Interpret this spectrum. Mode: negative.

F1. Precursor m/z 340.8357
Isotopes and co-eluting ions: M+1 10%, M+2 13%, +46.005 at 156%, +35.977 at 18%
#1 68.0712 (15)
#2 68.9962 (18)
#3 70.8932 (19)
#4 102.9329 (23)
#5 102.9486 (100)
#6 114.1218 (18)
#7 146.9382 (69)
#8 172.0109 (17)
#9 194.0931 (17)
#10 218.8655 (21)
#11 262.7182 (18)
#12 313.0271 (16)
Likely inorganic or metal-containing ion. A better scan would help confirm this. Estimated probability 0.78. RT 6 s. CE 35.

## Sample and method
Sample origin: Vibrio cholerae
MS platform: Thermo Fusion Orbitrap
Method: rp neg
Material: bacterial cells
Strain: N16961 background
Genotype: wild type
Sample: sample source: Bacterial origin
Project: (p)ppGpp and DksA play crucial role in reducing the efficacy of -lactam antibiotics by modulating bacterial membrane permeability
